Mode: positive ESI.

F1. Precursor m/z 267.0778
- Vs, 70-100%: 81.0333 [C5H5O+], 86.0962 [C5H12N+], 164.1071 [C10H14NO+]
- S, 30-70%: 69.0333 [C4H5O+], 70.0649 [C4H8N+], 108.0442 [C6H6NO+], 117.0698 [C9H9+], 203.0795 [C9H12N2NaO2+], 267.0784 [C10H16N2NaO3S+ (precursor)]
- M, 10-30%: 84.0806 [C5H10N+], 96.0442 [C5H6NO+], 107.0853 [C8H11+], 122.0598 [C7H8NO+], 135.0804 [C9H11O+], 138.1276 [C9H16N+], 154.0499 [C7H8NO3+], 176.0558 [C7H9N2NaO2+•], 199.1081 [C9H15N2O3+]
- W, 0-10%: 55.0177 [C3H3O+], 67.0541, 69.0697 [C5H9+], 76.0393, 79.0540 [C6H7+], 80.0492, 82.0648 [C5H8N+], 86.0598 [C4H8NO+], 93.0696 [C7H9+], 95.0492 [C6H7O+], 107.0488 [C7H7O+], 109.1013, 110.0711, 120.0806, 126.0548 [C6H8NO2+], 135.0556 [C7H7N2O+], 171.1127 [C8H15N2O2+], 203.0999
Interpretation: Tentatively Cyclo(L-Pro-OMet), C[S+]([O-])CCC1NC(=O)C2CCCN2C1=O or a related isomer (C10H16N2O3S, [M+Na]+). Likely class: Carboxylic acids and derivatives. This ion alone may not settle the call. Elutes at 1.7 min.

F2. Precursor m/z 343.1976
- Vs, 70-100%: 86.0961 [C5H12N+]
- S, 30-70%: 72.0805 [C4H10N+], 185.1649 [C10H21N2O+]
- M, 10-30%: 70.0649 [C4H8N+]
- W, 0-10%: 69.0696 [C5H9+], 71.0682, 84.0805, 127.0864 [C6H11N2O+], 128.0897, 129.1022, 133.0605, 157.0972, 171.1492, 187.1078 [C8H15N2O3+], 188.1109, 189.1128 [C9H17O4+], 213.1601 [C11H21N2O2+], 232.1304, 246.1348
Interpretation: Best ion formula, uncertain: C15H27N4O5+. Elutes at 1.7 min.

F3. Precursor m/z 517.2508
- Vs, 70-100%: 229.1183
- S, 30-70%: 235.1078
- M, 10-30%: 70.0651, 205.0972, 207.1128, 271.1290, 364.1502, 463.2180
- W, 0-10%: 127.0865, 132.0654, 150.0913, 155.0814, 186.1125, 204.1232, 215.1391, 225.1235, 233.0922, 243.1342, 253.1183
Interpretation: Mass differences fit 3 H2O to 463.2180. By mass alone: 150.0913 C9H12NO+, 132.0654 C5H10NO3+, 70.0651 C4H8N+. Commonly read as 70.0651 (proline immonium), though other structures fit. Tentative formulas, best first: C22H37N4O10+ 0.25. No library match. Elutes at 1.7 min.

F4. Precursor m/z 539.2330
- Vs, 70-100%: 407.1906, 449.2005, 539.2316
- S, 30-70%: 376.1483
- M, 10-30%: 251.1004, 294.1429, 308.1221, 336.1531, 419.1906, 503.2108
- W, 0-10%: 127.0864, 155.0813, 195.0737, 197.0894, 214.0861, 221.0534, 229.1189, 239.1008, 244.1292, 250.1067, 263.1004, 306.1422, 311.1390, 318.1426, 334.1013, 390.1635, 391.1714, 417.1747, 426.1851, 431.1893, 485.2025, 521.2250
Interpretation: Mass differences fit 2 H2O to 503.2108, C5H8O4 to 407.1906, C8H13NO5 to 336.1531. Formula: undetermined. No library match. Elutes at 1.8 min.

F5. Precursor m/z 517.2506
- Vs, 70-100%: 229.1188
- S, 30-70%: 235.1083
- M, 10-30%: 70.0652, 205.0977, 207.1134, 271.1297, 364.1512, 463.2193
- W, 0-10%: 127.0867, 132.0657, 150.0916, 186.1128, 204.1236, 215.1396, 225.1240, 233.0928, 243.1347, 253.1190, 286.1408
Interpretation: Mass differences fit 3 H2O to 463.2193. By mass alone: 150.0916 C9H12NO+, 132.0657 C5H10NO3+, 70.0652 C4H8N+. Commonly read as 70.0652 (proline immonium), though other structures fit. Tentative formulas, best first: C22H37N4O10+ 0.10. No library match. Elutes at 1.8 min.

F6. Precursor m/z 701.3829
- Vs, 70-100%: 187.1078 [C8H15N2O3+]
- S, 30-70%: 189.0870 [C7H13N2O4+], 343.1976
- M, 10-30%: 244.1293 [C10H18N3O4+]
- W, 0-10%: 86.0601, 127.0866 [C6H11N2O+], 143.1179, 155.0815 [C7H11N2O2+], 254.1501, 326.1037, 327.1077, 371.1011
Interpretation: Best ion formula, uncertain: C30H53N8O11+. This ion alone may not settle the call. Elutes at 1.8 min.

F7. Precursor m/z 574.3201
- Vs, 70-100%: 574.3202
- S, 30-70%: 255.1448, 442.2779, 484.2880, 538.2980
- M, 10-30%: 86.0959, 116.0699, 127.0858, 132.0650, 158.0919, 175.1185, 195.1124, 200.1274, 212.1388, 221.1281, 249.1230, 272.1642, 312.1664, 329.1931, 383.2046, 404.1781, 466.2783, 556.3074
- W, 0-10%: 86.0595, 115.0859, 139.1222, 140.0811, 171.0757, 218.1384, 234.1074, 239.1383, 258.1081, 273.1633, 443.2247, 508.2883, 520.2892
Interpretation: Mass differences fit 2 H2O to 538.2980, 3 H2O to 520.2892, C5H8O4 to 442.2779. By mass alone: 158.0919 C6H12N3O2+, 132.0650 C5H10NO3+, 86.0959 C5H12N+, 86.0595 C4H8NO+. Commonly read as 86.0959 (leucine or isoleucine immonium), though other structures fit. Tentative formulas, best first: C24H44N7O9+ 0.15. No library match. Elutes at 1.8 min.

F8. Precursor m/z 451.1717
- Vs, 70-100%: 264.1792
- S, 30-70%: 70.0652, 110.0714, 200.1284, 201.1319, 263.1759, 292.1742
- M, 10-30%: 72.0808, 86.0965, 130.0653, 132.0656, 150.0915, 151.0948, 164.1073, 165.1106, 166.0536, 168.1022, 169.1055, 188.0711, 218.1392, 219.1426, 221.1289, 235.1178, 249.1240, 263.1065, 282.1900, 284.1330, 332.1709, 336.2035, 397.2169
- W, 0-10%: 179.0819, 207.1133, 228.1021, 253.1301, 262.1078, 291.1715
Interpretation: Composition C21H27N2O9+; not identified further. This ion alone may not settle the call. Elutes at 1.9 min.

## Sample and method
Organism or sample type: Burkholderia
Instrument: Orbitrap ID-X
Sample: method: Orbitrap ID-X LC-MS/MS; medium: 2S4G; extract: butanol
Study: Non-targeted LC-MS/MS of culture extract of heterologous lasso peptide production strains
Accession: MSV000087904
